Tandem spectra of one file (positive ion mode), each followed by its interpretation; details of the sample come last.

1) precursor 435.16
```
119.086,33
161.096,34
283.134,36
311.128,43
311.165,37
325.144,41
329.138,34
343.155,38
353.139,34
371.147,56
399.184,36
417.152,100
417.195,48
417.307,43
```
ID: Low-mass fragments fit 119.086 C9H11+. Elutes at 322 s.

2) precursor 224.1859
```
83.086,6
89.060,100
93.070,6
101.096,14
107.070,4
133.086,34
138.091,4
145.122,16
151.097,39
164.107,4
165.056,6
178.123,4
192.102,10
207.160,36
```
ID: Low-mass fragments fit 151.097 C6H15O4+. Elutes at 321 s.

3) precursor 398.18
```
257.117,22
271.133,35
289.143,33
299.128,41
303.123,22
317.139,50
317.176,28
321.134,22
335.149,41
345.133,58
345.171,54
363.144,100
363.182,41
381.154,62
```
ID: Not annotated. Elutes at 322 s.

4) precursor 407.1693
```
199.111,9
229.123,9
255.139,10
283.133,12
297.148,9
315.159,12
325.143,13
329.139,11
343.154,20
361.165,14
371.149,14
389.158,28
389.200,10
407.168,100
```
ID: No annotation. Elutes at 338 s.

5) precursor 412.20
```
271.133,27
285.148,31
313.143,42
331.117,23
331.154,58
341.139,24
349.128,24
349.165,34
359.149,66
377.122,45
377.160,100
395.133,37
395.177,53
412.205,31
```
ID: No annotation. Elutes at 313 s.

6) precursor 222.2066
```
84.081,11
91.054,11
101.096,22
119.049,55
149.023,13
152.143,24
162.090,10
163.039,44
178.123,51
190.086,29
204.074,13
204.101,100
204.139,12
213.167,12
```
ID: Unknown. Elutes at 335 s.

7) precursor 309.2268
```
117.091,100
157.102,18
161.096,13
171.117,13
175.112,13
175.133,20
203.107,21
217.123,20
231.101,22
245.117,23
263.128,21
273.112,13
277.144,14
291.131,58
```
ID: Low-mass fragments fit 117.091 C6H13O2+. Elutes at 332 s.

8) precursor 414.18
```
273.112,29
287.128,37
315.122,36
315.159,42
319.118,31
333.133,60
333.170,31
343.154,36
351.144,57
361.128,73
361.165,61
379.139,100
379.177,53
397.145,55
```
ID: Likely metal adduct ion. Estimated probability 0.74. Elutes at 312 s.

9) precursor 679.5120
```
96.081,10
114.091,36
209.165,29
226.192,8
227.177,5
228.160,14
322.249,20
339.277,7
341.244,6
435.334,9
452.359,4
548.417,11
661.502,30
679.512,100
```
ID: Low-mass fragments fit 114.091 C6H12NO+, 96.081 C6H10N+. Elutes at 316 s.

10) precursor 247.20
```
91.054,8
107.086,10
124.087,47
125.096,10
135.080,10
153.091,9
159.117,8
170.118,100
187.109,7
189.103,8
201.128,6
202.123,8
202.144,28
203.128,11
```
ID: Not annotated. Elutes at 339 s.

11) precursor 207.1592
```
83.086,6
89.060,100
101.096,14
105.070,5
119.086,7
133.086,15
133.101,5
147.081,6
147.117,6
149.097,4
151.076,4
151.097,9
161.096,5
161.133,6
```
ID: Low-mass fragments fit 151.097 C6H15O4+, 133.086 C6H13O3+, 101.096 C6H13O+, 89.060 C4H9O2+. Commonly read as 133.086 (polyethylene glycol unit), 89.060 (polyethylene glycol unit), though other structures fit. Elutes at 321 s.

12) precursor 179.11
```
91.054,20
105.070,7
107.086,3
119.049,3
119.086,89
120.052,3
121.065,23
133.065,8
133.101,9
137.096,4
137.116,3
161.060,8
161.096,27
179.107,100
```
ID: No confident match or formula. Elutes at 334 s.

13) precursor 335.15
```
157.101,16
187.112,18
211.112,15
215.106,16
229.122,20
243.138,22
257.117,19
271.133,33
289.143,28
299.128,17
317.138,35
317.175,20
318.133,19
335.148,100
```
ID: Low-mass fragments fit 157.101 C12H13+. Elutes at 339 s.

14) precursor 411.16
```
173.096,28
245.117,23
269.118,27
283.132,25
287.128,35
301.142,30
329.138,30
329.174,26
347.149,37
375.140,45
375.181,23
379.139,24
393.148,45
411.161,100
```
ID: Likely metal adduct ion. Estimated probability 0.59. Elutes at 337 s.

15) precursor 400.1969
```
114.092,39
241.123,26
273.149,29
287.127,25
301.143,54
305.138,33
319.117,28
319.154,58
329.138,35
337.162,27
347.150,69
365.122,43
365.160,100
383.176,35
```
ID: Low-mass fragments fit 114.092 C6H12NO+. Elutes at 320 s.

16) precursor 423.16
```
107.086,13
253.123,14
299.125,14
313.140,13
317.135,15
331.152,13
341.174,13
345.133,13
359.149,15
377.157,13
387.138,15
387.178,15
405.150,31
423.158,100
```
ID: Probably not a sample metabolite as such: calcium adduct ion, CaC16H33NO7S+. A better scan would help confirm this. Estimated probability 0.80. Elutes at 334 s.

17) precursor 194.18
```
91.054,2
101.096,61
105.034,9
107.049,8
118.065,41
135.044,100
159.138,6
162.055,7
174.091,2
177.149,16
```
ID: Unknown. Elutes at 335 s.

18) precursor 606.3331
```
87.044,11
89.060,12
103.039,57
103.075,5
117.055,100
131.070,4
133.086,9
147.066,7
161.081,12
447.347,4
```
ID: Low-mass fragments fit 133.086 C6H13O3+, 117.055 C5H9O3+, 103.039 C4H7O3+, 89.060 C4H9O2+, 87.044 C4H7O2+. Elutes at 316 s.

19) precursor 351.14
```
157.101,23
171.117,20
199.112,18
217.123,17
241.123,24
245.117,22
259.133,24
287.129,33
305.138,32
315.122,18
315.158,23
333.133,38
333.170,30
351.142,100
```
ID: Probably not a sample metabolite as such: calcium adduct ion, CaC18H28O2Cl+. Estimated probability 0.57. Elutes at 327 s.

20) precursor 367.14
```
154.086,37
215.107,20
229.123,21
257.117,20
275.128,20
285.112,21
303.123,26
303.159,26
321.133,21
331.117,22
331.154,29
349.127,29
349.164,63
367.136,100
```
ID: Low-mass fragments fit 154.086 C8H12NO2+. Elutes at 315 s.

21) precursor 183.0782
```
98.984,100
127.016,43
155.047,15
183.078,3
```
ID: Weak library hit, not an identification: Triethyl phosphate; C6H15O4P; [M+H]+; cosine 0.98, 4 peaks. Elutes at 324 s.

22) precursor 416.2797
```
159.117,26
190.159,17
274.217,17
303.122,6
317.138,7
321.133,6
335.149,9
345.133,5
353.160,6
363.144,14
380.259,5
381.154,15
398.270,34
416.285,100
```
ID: Low-mass fragments fit 159.117 C12H15+. Elutes at 330 s.

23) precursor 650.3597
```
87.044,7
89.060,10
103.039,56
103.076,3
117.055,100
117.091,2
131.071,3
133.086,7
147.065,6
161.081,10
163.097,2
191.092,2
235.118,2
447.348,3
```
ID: Low-mass fragments fit 147.065 C6H11O4+, 133.086 C6H13O3+, 117.055 C5H9O3+, 103.039 C4H7O3+, 89.060 C4H9O2+, 87.044 C4H7O2+. Elutes at 324 s.

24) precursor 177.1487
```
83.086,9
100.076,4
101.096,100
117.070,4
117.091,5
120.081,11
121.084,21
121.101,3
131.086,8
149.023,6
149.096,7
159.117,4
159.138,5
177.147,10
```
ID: Low-mass fragments fit 117.091 C6H13O2+, 101.096 C6H13O+. Elutes at 333 s.

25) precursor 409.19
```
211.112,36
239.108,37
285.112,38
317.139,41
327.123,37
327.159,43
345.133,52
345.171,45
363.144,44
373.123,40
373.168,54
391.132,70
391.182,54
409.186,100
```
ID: Probably not a sample metabolite as such: calcium adduct ion, CaC17H36NO5Cl+. A better scan would help confirm this. Estimated probability 0.68. Elutes at 318 s.

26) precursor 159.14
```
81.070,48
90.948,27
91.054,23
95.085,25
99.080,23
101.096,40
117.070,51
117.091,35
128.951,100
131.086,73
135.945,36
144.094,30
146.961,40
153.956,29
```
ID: No annotation. Elutes at 335 s.

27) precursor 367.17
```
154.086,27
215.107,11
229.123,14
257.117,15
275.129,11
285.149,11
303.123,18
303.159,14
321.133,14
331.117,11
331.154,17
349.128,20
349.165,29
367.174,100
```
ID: Probably not a sample metabolite as such: calcium adduct ion, CaC14H33NO5S+. Estimated probability 0.55. Elutes at 315 s.

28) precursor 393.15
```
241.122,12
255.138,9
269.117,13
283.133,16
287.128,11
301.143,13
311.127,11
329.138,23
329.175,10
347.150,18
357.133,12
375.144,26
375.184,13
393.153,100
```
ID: Probably not a sample metabolite as such: calcium adduct ion, CaC15H31NO6S+. Estimated probability 0.52. Elutes at 317 s.

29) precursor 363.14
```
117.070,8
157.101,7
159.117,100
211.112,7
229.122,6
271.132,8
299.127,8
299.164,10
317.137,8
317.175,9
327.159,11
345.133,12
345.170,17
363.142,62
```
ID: Low-mass fragments fit 159.117 C12H15+, 157.101 C12H13+, 117.070 C9H9+. Elutes at 340 s.

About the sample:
Source given for the study: environmental samples
Instrument: Q Exactive
Material: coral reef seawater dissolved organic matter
Extract: PPL solid phase extraction
Setting: coral reef
Title: Coral Reef DOM - HRAMP
